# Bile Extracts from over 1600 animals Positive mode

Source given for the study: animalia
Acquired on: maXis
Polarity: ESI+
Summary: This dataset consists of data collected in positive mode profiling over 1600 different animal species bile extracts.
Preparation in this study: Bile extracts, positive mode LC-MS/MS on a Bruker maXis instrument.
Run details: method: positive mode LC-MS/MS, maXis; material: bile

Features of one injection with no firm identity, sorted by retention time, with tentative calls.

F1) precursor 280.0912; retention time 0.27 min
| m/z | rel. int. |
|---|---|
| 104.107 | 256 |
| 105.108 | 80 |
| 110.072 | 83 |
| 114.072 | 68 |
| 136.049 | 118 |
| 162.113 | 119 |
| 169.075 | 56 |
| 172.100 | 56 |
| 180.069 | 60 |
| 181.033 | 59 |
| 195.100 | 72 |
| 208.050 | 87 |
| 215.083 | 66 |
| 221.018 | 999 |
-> Tentatively Glycero-3-phosphocholine, C[N+](C)(C)CCOP(=O)([O-])OCC(O)CO (C8H20NO6P, [M+Na]+). Class: Glycerophospholipids. Confidence 0.58.
Annotated peaks: 221.018 = C5H11NaO6P+; 162.113 = C7H16NO3+; 104.107 = C5H14NO+
Candidates for C8H20NO6P [M+Na]+, with the chance of each: Glycero-3-phosphocholine, C[N+](C)(C)CCOP(=O)([O-])OCC(O)CO: 0.58; beta-glycerylphosphocholine, C[N+](C)(C)CCOP(=O)([O-])OC(CO)CO: 0.16; something else: 0.26

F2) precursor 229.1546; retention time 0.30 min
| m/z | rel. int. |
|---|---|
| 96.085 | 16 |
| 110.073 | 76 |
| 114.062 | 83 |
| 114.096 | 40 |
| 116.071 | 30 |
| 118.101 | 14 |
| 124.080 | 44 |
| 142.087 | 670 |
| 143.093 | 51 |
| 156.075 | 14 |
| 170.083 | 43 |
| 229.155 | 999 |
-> Tentatively Tmap, CC(C(=O)N1CCCC1C(=O)[O-])[N+](C)(C)C (C11H21N2O3, [M]+). This scan alone may not settle the call. Confidence 0.63.
Annotated peaks: 229.155 = C11H21N2O3+ (precursor); 170.083 = C8H12NO3+; 142.087 = C7H12NO2+; 116.071 = C5H10NO2+
Candidates for C11H20N2O3 [M]+, with the chance of each: Tmap, CC(C(=O)N1CCCC1C(=O)[O-])[N+](C)(C)C: 0.63; something else: 0.37

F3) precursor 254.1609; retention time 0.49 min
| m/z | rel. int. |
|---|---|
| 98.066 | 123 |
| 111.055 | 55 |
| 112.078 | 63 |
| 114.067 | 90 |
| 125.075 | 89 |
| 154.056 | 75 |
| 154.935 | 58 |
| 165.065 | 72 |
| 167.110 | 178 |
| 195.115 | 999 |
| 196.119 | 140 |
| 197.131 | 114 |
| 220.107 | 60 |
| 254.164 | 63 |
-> Tentatively Verpacamide A, NC(N)=NCCCC1NC(=O)C2CCCN2C1=O or a related isomer (C11H19N5O2, [M+H]+). This scan alone may not settle the call. Confidence 0.57.
Annotated peaks: 254.164 = C11H20N5O2+ (precursor); 197.131 = C10H17N2O2+; 195.115 = C10H15N2O2+; 111.055 = C5H7N2O+
Candidates for C11H19N5O2 [M+H]+, with the chance of each: Verpacamide A, NC(N)=NCCCC1NC(=O)C2CCCN2C1=O: 0.57; something else: 0.43

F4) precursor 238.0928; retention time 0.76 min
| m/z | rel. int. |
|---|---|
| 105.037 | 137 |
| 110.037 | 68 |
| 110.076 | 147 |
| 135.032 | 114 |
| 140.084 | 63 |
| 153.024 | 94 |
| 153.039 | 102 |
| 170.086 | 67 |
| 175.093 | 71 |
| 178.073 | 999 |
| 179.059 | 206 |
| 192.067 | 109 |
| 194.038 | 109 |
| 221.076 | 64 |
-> Ion C9H12N5O3+, likely [M+H]+ of C9H11N5O3; structure open. Confidence 0.78.
Annotated peaks: 178.073 = C7H8N5O+

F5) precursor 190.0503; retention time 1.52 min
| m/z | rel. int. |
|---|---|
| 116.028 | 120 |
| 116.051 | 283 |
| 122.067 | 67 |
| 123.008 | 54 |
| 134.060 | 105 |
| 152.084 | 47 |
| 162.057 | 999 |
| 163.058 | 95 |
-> [M+H]+ of C10H7NO3, probably Kynurenic acid, O=C(O)c1cc(=O)c2ccccc2[nH]1. Confidence 0.77.
Annotated peaks: 162.057 = C9H8NO2+; 134.060 = C8H8NO+; 116.051 = C8H6N+
Candidates for C10H7NO3 [M+H]+, with the chance of each: Kynurenic acid, O=C(O)c1cc(=O)c2ccccc2[nH]1: 0.77; 8-hydroxy-2-quinolinecarboxylic acid, O=C(O)c1ccc2cccc(O)c2n1: 0.05; something else: 0.18

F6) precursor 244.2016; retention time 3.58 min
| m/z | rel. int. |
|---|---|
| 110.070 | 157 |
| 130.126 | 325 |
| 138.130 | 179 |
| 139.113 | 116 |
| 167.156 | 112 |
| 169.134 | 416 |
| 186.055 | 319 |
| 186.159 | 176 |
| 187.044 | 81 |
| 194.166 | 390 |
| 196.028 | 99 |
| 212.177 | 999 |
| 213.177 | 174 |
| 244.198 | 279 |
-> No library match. Ranked ion formulas (unconfirmed): C12H26N3O2+ (score 0.11, explains 55%). Precursor loses CH4O to 212.177. Low-mass fragments fit 167.156 C10H19N2+, 139.113 C9H15O+.

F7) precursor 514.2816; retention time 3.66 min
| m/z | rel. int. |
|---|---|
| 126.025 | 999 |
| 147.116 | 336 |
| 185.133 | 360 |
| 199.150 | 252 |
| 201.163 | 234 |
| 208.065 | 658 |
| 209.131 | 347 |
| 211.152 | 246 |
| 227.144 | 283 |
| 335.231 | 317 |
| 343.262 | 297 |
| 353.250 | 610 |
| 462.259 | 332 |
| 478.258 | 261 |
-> Ion C26H44NO7S+, likely [M+H]+ of C26H43NO7S; structure open. Class: Steroids and steroid derivatives. Confidence 0.88.
Annotated peaks: 478.258 = C26H40NO5S+; 343.262 = C23H35O2+; 227.144 = C16H19O+; 211.152 = C13H23S+; 209.131 = C16H17+; 208.065 = C7H14NO4S+; 201.163 = C15H21+; 185.133 = C14H17+; 147.116 = C11H15+
Candidates for C26H43NO7S [M+H]+, with the chance of each: CC(CCC(=O)NCCS(=O)(=O)O)C1CCC2C3C(=O)C(O)C4CC(O)CCC4(C)C3CCC12C (in silico): 0.07; 7-oxo-taurodeoxycholate, CC(CCC(=O)NCCS(=O)(=O)O)C1CCC2C3C(=O)CC4CC(O)CCC4(C)C3CC(O)C12C: 0.05; something else: 0.88

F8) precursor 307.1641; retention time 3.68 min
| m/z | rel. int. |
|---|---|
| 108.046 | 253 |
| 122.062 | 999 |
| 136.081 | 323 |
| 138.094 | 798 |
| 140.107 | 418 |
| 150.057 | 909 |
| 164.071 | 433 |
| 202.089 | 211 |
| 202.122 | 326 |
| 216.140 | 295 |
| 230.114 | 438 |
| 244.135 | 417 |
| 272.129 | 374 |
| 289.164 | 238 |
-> Composition C16H23N2O4+; not identified further. This scan alone may not settle the call. Much of the strong signal is not assigned to this ion.

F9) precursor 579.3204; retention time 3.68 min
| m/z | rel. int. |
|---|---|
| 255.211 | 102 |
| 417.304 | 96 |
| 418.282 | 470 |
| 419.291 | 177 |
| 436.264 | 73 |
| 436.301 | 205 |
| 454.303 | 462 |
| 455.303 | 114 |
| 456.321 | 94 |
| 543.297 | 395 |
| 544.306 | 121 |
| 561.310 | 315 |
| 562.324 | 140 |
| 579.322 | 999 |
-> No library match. Ranked ion formulas (unconfirmed): C29H47N4O6S+ (score 0.14, explains 97%). Precursor loses H2O to 561.310, 2 H2O to 543.297.

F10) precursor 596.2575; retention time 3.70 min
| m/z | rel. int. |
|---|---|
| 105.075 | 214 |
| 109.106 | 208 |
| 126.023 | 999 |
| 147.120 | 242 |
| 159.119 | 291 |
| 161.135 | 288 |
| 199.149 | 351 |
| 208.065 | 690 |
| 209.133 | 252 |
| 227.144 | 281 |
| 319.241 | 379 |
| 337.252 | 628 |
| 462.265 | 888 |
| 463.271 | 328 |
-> Tentatively 3-Sulfocholyltaurine, CC(CCC(=O)NCCS(=O)(=O)O)C1CCC2C3C(O)CC4CC(OS(=O)(=O)O)CCC4(C)C3CC(O)C12C or a related isomer (C26H45NO10S2, [M+H]+). Confidence 0.51.
Annotated peaks: 337.252 = C24H33O+; 319.241 = C24H31+; 209.133 = C16H17+; 208.065 = C7H14NO4S+; 199.149 = C15H19+; 161.135 = C9H21S+; 159.119 = C9H19S+; 147.120 = C8H19S+; 126.023 = C2H8NO3S+; 105.075 = C5H13S+
Candidates for C26H45NO10S2 [M+H]+, with the chance of each: 3-Sulfocholyltaurine, CC(CCC(=O)NCCS(=O)(=O)O)C1CCC2C3C(O)CC4CC(OS(=O)(=O)O)CCC4(C)C3CC(O)C12C: 0.22; CC(CCC(=O)NCCS(=O)(=O)O)C1CCC2C3C(OS(=O)(=O)O)CC4CC(O)CCC4(C)C3CC(O)C12C: 0.08; CC(CCC(=O)NCCS(=O)(=O)O)C1CCC2C3C(OS(=O)(=O)O)C(O)C4CC(O)CCC4(C)C3CCC12C: 0.03; something else: 0.67

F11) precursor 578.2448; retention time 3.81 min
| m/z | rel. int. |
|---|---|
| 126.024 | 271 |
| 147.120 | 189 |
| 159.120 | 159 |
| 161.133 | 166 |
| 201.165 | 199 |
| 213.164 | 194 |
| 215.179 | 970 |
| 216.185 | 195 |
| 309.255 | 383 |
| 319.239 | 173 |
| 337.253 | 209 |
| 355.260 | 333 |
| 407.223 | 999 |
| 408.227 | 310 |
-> Composition C26H44NO9S2+; not identified further. Class: Steroids and steroid derivatives. This scan alone may not settle the call. Confidence 0.97.
Annotated peaks: 355.260 = C24H35O2+; 319.239 = C24H31+; 309.255 = C23H33+; 215.179 = C16H23+; 213.164 = C16H21+; 161.133 = C12H17+; 159.120 = C9H19S+; 147.120 = C8H19S+

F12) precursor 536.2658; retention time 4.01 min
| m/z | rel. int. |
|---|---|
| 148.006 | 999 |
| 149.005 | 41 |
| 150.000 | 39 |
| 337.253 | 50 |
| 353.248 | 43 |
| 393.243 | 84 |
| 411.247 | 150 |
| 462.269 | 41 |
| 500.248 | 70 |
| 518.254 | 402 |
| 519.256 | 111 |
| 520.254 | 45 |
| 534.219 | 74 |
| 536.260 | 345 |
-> Tentatively CC(CCC(=O)NCCS(=O)(=O)O)C1CCC2C3C(O)CC4CC(O)CCC4(C)C3CC(=O)C12C or a related isomer (C26H43NO7S, [M+Na]+). Confidence 0.60.
Annotated peaks: 536.260 = C26H43NNaO7S+ (precursor); 518.254 = C26H41NNaO6S+; 411.247 = C24H36NaO4+; 148.006 = C4H6NO3S+

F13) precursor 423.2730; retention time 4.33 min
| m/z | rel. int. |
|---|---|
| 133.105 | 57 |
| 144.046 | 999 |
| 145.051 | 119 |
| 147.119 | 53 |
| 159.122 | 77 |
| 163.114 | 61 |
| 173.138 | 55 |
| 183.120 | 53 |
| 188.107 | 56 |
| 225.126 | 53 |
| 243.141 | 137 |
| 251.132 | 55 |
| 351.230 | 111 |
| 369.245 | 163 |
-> Composition C24H39O6+; not identified further. This scan alone may not settle the call. Much of the strong signal is not assigned to this ion.

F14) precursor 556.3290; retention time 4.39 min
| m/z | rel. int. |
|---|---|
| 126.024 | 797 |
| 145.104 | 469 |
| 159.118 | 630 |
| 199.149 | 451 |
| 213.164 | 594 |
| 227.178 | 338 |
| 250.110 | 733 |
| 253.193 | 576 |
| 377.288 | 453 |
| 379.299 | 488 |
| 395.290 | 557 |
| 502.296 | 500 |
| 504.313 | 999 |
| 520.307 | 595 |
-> Composition C29H50NO7S+; not identified further. Class: Steroids and steroid derivatives. Confidence 0.98.
Annotated peaks: 520.307 = C29H46NO5S+; 502.296 = C29H44NO4S+; 395.290 = C27H39O2+; 253.193 = C19H25+; 227.178 = C17H23+; 213.164 = C16H21+; 199.149 = C15H19+; 159.118 = C12H15+; 145.104 = C8H17S+; 126.024 = C2H8NO3S+

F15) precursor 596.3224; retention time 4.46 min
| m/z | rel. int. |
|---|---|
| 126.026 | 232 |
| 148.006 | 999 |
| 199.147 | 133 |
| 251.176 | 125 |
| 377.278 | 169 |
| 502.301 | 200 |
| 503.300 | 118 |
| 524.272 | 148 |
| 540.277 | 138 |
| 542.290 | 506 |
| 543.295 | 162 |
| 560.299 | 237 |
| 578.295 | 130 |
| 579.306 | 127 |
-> Tentatively CC(CCC(O)C(C)C(=O)NCCS(=O)(=O)O)C1CCC2C3C(O)CC4CC(O)CCC4(C)C3CC(O)C12C or a related isomer (C29H51NO8S, [M+Na]+). Confidence 0.60.
Candidates for C29H51NO8S [M+Na]+, with the chance of each: CC(CCC(O)C(C)C(=O)NCCS(=O)(=O)O)C1CCC2C3C(O)CC4CC(O)CCC4(C)C3CC(O)C12C: 0.10; something else: 0.90

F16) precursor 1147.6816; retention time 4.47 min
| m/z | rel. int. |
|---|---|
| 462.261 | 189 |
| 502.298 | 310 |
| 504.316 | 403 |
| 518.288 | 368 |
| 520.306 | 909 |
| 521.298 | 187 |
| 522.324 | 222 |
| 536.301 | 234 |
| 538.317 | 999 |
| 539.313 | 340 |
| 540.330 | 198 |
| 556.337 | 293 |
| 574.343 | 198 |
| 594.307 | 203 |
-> Composition C58H103N2O16S2+; not identified further. This scan alone may not settle the call. Much of the strong signal is not assigned to this ion.

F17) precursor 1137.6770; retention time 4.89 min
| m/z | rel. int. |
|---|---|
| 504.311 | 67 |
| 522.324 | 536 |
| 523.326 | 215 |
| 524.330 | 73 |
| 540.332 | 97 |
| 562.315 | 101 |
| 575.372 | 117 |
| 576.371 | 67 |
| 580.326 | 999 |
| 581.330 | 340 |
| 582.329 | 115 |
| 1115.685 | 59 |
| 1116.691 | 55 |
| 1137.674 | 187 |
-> Tentative composition C58H102N2NaO14S2+. Much of the strong signal is not assigned to this ion.

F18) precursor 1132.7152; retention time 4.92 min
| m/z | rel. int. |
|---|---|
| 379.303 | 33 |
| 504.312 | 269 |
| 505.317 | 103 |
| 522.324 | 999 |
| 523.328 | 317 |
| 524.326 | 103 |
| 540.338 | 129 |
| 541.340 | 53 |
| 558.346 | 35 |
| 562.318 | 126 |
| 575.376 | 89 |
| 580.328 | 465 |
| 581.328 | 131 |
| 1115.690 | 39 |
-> Composition C58H106N3O14S2+; not identified further. This ion alone may not settle the call. Much of the strong signal is not assigned to this ion.

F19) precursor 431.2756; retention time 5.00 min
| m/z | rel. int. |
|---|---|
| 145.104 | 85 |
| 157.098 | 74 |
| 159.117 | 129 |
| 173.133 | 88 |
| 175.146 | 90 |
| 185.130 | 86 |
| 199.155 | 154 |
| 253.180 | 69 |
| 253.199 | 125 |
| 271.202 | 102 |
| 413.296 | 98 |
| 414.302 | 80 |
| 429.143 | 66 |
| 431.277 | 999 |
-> Tentative composition C24H40NaO5+. This scan alone may not settle the call.

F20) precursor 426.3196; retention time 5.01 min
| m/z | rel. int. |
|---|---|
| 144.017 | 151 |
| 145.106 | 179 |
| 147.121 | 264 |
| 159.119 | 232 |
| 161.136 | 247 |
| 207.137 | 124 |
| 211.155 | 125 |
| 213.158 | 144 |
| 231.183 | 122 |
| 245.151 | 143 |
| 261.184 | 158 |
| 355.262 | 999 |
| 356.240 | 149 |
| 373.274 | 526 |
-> Tentatively cholic acid, CC(CCC(=O)O)C1CCC2C3C(O)CC4CC(O)CCC4(C)C3CC(O)C12C or a related isomer (C24H40O5, [M+NH4]+). Confidence 0.58.
Annotated peaks: 373.274 = C24H37O3+; 356.240 = C19H34NO5+; 355.262 = C24H35O2+; 207.137 = C13H19O2+
Candidates for C24H40O5 [M+NH4]+, with the chance of each: Muricholic acid, CC(CCC(=O)O)C1CCC2C3C(O)C(O)C4CC(O)CCC4(C)C3CCC12C: 0.28; cholic acid, CC(CCC(=O)O)C1CCC2C3C(O)CC4CC(O)CCC4(C)C3CC(O)C12C: 0.06; CC(CCC(=O)O)C1CC(O)C2C3CCC4CC(O)CCC4(C)C3C(O)CC12C: 0.05; avicholic acid, CC(CCC(=O)O)C1C(O)CC2C3C(O)CC4CC(O)CCC4(C)C3CCC21C: 0.03; something else: 0.58

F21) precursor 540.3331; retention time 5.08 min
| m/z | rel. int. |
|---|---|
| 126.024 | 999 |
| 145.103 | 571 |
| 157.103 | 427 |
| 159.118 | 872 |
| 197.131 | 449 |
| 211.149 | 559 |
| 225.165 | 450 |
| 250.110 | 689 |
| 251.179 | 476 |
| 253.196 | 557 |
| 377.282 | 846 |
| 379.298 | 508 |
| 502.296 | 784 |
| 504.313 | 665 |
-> Composition C29H50NO6S+; not identified further. Confidence 0.97.
Annotated peaks: 504.313 = C29H46NO4S+; 379.298 = C27H39O+; 377.282 = C27H37O+; 251.179 = C19H23+; 197.131 = C15H17+; 159.118 = C12H15+; 157.103 = C9H17S+; 145.103 = C8H17S+

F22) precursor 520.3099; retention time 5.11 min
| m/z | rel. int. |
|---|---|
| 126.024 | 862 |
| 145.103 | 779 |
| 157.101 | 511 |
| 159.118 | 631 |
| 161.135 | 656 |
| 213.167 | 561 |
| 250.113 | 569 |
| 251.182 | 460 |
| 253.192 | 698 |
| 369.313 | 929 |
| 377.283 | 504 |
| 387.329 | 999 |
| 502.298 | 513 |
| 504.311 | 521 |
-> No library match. Formula: undetermined. Precursor loses H2O to 502.298.

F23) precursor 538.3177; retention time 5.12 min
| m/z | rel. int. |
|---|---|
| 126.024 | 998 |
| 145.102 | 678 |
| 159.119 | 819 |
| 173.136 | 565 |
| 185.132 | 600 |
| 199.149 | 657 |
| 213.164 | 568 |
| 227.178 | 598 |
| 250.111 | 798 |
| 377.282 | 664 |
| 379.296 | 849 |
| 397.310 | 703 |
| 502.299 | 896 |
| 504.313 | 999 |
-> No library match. Formula: undetermined. Precursor loses 2 H2O to 502.299.

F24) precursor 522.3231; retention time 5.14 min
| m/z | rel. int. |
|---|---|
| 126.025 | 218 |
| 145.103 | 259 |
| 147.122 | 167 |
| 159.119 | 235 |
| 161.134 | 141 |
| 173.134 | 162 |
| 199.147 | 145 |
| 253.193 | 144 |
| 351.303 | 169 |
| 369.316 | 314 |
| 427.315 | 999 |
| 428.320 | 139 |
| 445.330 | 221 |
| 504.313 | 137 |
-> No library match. Formula: undetermined. Precursor loses H2O to 504.313.

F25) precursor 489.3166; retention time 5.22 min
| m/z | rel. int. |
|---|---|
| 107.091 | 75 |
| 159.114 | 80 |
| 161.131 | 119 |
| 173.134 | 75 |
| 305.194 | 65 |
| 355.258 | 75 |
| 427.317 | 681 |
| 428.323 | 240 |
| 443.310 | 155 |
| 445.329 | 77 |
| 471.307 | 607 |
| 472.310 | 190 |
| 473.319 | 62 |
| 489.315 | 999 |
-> Ion C27H46NaO6+, likely [M+Na]+ of C27H46O6; structure open. This scan alone may not settle the call. Confidence 0.91.
Annotated peaks: 489.315 = C27H46NaO6+ (precursor); 471.307 = C27H44NaO5+; 445.329 = C26H46NaO4+; 443.310 = C26H44NaO4+; 427.317 = C26H44NaO3+; 355.258 = C22H36NaO2+; 305.194 = C15H29O6+; 173.134 = C13H17+
Candidates for C27H46O6 [M+Na]+, with the chance of each: CC(CCC(O)C(C)C(=O)O)C1CCC2C3C(O)CC4CC(O)CCC4(C)C3CC(O)C12C: 0.07; CC(CCCC(C)(O)C(=O)O)C1CCC2C3C(O)CC4CC(O)CCC4(C)C3CC(O)C12C: 0.05; something else: 0.88

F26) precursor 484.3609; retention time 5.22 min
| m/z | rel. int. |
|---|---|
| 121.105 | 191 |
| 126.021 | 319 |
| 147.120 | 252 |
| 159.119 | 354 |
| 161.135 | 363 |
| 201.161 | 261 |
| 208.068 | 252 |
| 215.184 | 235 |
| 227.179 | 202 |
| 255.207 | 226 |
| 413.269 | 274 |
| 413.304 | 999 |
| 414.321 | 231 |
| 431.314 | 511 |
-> Tentative composition C27H50NO6+. Much of the strong signal is not assigned to this ion.

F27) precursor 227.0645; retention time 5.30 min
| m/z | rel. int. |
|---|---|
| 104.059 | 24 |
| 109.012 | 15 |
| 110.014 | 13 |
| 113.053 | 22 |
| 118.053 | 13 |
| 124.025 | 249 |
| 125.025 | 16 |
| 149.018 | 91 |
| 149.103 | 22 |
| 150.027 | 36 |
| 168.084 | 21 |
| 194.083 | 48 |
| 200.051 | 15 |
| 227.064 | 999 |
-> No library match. Ranked ion formulas (unconfirmed): C9H11N2O5+ (score 0.69, explains 55%). The first would be C9H10N2O5 as [M+H]+. Under C9H11N2O5+: main product ions: 149.018 C3H5N2O5+, 125.025 C6H5O3+, 124.025 C2H6NO5+, 109.012 C2H5O5+. Precursor loses C6H6 to 149.018.

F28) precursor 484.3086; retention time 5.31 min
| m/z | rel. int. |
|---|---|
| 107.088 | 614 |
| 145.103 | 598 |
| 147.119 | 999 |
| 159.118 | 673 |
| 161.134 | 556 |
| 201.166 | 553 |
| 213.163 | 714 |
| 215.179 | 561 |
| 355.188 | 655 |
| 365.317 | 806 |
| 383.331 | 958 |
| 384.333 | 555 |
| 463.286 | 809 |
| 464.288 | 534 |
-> Tentatively Taurolithocholic acid, CC(CCC(=O)NCCS(=O)(=O)O)C1CCC2C3CCC4CC(O)CCC4(C)C3CCC12C or a related isomer (C26H45NO5S, [M+H]+). Confidence 0.62.
Annotated peaks: 384.333 = C23H46NOS+; 215.179 = C16H23+; 213.163 = C16H21+; 161.134 = C12H17+; 159.118 = C12H15+; 147.119 = C8H19S+; 145.103 = C8H17S+
Candidates, with the chance of each: CC(CCC(=O)O)C1CCC2C3CCC4CC(NCCS(=O)(=O)O)CCC4(C)C3CCC12C as [M+H]+: 0.11; CC(CCCNCCS(=O)(=O)O)C1CCC2C3C(O)CC4CC(O)CCC4(C)C3CC(O)C12C as [M+H-H2O]+: 0.10; Taurolithocholic acid, CC(CCC(=O)NCCS(=O)(=O)O)C1CCC2C3CCC4CC(O)CCC4(C)C3CCC12C as [M+H]+: 0.05; something else: 0.74

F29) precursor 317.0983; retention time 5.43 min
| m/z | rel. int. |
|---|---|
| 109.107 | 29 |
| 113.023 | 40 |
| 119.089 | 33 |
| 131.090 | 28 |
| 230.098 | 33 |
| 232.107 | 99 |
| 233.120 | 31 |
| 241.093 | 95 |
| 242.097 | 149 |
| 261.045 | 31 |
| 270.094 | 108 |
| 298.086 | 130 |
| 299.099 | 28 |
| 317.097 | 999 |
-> Composition C15H18NaO6+; not identified further. This ion alone may not settle the call.
